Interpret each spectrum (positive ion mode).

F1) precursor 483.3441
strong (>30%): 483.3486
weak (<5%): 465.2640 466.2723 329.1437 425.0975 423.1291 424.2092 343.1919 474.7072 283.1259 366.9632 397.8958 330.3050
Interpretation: Best ion formula, uncertain: C29H48NaO4+. Another ion of the same compound would help confirm this. tR 32.3 min.

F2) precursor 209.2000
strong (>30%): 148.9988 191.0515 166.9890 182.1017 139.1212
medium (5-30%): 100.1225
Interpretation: Best ion formula, uncertain: C13H25N2+. A better scan would help confirm this. Much of the strong signal is not assigned to this ion. tR 32.4 min.

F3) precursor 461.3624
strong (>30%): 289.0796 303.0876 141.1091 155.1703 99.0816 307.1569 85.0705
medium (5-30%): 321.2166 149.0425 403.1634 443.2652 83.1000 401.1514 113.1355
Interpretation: Best ion formula, uncertain: C29H49O4+. Another ion of the same compound would help confirm this. Much of the strong signal is not assigned to this ion. tR 32.5 min.

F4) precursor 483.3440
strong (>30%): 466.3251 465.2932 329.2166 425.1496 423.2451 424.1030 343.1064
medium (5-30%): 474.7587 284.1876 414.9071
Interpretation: Best ion formula, uncertain: C29H48NaO4+. Another ion of the same compound would help confirm this. tR 32.5 min.

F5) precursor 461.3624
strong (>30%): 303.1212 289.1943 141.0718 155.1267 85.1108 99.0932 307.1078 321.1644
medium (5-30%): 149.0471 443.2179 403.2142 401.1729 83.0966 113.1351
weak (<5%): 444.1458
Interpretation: Best ion formula, uncertain: C29H49O4+. Another ion of the same compound would help confirm this. Much of the strong signal is not assigned to this ion. tR 32.6 min.

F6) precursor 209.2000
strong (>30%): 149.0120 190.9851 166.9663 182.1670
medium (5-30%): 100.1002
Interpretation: Likely siloxane background ion. A better scan would help confirm this. tR 32.7 min.

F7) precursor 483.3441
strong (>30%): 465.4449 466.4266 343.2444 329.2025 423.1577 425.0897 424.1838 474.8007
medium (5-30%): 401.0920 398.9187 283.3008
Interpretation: Best ion formula, uncertain: C29H48NaO4+. Another ion of the same compound would help confirm this. tR 32.9 min.

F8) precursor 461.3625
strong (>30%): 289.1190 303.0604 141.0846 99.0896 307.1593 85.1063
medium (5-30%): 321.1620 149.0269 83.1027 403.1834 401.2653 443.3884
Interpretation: Best ion formula, uncertain: C29H49O4+. Another ion of the same compound would help confirm this. Much of the strong signal is not assigned to this ion. tR 33.0 min.

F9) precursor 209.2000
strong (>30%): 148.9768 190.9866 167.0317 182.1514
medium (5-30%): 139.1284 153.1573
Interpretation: Best ion formula, uncertain: C13H25N2+. A better scan would help confirm this. Much of the strong signal is not assigned to this ion. tR 33.1 min.

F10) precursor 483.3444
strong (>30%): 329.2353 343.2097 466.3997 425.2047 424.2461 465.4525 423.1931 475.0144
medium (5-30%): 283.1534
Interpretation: Best ion formula, uncertain: C29H48NaO4+. Another ion of the same compound would help confirm this. tR 33.2 min.

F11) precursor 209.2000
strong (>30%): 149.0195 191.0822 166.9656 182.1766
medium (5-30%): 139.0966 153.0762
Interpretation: Likely siloxane background ion. A better scan would help confirm this. tR 33.3 min.

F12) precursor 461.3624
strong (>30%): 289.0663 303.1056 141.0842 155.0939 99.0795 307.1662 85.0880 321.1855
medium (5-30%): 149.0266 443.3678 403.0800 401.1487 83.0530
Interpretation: Best ion formula, uncertain: C29H49O4+. Another ion of the same compound would help confirm this. Much of the strong signal is not assigned to this ion. tR 33.3 min.

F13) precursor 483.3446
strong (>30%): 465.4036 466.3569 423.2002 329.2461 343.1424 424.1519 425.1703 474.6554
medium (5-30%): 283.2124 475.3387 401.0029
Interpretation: Best ion formula, uncertain: C29H48NaO4+. Another ion of the same compound would help confirm this. tR 33.4 min.

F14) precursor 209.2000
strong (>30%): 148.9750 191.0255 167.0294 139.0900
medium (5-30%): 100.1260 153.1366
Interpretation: Likely siloxane background ion. A better scan would help confirm this. tR 33.4 min.

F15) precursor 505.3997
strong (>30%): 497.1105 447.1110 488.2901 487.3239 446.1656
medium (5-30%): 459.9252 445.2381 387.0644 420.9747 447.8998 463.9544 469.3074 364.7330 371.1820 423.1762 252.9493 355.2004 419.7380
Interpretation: Best ion formula, uncertain: C30H53N2O4+. A better scan would help confirm this. Much of the strong signal is not assigned to this ion. tR 33.5 min.

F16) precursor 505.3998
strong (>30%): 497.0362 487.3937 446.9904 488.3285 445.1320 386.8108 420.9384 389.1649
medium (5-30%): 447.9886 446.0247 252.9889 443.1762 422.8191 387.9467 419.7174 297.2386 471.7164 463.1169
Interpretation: Best ion formula, uncertain: C30H53N2O4+. A better scan would help confirm this. tR 33.7 min.

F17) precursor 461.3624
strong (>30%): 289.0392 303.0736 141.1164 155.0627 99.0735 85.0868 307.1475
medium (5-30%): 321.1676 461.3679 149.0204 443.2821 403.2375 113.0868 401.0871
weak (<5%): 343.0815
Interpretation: Best ion formula, uncertain: C29H49O4+. Another ion of the same compound would help confirm this. Much of the strong signal is not assigned to this ion. tR 33.7 min.

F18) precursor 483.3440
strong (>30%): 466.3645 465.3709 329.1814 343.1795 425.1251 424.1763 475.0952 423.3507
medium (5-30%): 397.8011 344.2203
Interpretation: Best ion formula, uncertain: C29H48NaO4+. Another ion of the same compound would help confirm this. tR 33.8 min.

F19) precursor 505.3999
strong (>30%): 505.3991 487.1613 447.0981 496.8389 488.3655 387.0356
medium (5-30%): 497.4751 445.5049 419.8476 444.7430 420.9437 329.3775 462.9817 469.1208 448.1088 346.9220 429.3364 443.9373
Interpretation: Best ion formula, uncertain: C30H53N2O4+. A better scan would help confirm this. Much of the strong signal is not assigned to this ion. tR 33.9 min.

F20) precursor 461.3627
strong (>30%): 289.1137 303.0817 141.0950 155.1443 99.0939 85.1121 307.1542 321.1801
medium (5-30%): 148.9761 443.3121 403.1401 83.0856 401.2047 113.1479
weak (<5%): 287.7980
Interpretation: Best ion formula, uncertain: C29H49O4+. Another ion of the same compound would help confirm this. Much of the strong signal is not assigned to this ion. tR 33.9 min.

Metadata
MS platform: LTQ Velos ETD
Run type: blank
Method: lipidomics LC-MS/MS positive mode
Title: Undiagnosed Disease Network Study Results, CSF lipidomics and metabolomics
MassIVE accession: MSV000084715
